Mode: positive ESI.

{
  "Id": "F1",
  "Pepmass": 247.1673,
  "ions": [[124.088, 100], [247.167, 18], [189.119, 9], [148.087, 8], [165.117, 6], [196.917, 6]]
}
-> Composition C12H19N6+; not identified further. This scan alone may not settle the call. Elutes at 606 s.

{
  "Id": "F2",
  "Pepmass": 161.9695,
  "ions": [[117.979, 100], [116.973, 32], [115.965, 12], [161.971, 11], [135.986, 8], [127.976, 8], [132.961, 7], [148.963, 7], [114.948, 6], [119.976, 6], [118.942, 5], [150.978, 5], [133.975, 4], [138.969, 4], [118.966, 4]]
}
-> Likely inorganic or metal-containing ion. Elutes at 614 s.

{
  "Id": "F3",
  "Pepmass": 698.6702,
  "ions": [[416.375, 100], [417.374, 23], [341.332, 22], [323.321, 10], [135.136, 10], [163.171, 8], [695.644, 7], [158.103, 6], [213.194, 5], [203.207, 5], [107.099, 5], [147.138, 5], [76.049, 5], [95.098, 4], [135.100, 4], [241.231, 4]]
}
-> Ranked ion formulas (unconfirmed): C43H88NO5+ (score 0.14, explains 29%). Elutes at 563 s.

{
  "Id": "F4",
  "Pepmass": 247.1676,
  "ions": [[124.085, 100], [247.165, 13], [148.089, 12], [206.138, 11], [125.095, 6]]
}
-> Composition C12H19N6+; not identified further. This scan alone may not settle the call. Some main peaks are unassigned, so the spectrum may be mixed. Elutes at 607 s.

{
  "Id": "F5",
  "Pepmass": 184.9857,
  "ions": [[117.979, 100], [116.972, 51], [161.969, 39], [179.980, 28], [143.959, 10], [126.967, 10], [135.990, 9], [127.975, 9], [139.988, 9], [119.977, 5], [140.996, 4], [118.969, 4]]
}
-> Likely inorganic or metal-containing ion. Elutes at 613 s.

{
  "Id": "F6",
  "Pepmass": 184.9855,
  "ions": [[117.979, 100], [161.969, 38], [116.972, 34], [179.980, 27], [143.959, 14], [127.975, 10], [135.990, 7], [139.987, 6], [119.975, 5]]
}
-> Likely inorganic or metal-containing ion. Elutes at 615 s.

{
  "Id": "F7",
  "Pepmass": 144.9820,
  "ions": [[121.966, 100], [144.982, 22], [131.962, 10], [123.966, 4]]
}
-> Likely inorganic or metal-containing ion. Elutes at 604 s.

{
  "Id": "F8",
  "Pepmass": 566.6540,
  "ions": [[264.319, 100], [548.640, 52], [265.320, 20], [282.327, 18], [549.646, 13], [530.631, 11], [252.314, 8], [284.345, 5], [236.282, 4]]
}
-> Neutral losses: H2O to 548.640, 2 H2O to 530.631. Elutes at 575 s.

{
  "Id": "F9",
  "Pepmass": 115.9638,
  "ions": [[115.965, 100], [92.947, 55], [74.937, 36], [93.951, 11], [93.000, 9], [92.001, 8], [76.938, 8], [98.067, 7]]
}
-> Likely inorganic or metal-containing ion. Elutes at 612 s.

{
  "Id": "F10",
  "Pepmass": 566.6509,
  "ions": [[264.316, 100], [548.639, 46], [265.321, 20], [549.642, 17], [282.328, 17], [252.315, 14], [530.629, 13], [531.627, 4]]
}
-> Neutral losses: H2O to 548.639, 2 H2O to 530.629. Elutes at 574 s.

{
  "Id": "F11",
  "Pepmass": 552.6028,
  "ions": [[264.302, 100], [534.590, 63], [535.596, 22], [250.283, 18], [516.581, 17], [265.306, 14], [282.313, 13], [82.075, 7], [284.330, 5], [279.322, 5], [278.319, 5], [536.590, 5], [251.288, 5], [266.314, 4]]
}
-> Neutral losses: H2O to 534.590, 2 H2O to 516.581. Elutes at 554 s.

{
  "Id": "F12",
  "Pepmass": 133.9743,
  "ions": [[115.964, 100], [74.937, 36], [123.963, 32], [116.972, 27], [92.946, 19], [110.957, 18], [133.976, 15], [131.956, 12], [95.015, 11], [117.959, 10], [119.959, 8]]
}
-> Likely inorganic or metal-containing ion. Elutes at 612 s.

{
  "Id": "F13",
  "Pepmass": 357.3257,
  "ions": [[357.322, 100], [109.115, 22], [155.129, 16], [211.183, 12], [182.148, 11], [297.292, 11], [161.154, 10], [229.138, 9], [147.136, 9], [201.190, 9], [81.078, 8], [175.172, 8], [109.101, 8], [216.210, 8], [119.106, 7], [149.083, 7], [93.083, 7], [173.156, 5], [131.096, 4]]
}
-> Small ions: 119.106 C6H15O2+, 109.101 C8H13+. Elutes at 557 s.

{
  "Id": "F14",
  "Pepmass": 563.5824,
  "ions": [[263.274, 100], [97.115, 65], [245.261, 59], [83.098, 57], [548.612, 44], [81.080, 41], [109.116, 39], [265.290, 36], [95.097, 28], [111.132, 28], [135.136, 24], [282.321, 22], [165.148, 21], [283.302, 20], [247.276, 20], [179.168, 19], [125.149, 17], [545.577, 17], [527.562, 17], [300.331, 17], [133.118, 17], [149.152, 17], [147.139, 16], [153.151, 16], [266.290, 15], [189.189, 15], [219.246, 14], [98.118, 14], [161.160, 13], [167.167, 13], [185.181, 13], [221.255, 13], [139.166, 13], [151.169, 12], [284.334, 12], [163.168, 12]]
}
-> Neutral losses: 2 H2O to 527.562. Small ions: 147.139 C8H19O2+. Elutes at 561 s.

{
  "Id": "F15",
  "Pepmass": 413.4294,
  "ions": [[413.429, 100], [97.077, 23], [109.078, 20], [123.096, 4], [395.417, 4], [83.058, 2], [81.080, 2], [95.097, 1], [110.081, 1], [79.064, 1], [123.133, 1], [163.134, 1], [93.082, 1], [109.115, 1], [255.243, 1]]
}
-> Neutral losses: H2O to 395.417. Small ions: 97.077 C5H9N2+. Elutes at 554 s.

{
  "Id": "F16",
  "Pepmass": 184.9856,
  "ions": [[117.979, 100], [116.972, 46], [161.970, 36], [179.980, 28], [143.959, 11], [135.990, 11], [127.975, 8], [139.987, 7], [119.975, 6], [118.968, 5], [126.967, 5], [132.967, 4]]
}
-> Likely inorganic or metal-containing ion. Elutes at 613 s.

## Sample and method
Species: Homo sapiens
Acquired on: maXis
Run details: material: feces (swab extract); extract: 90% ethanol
Title: AMG 500 09202016
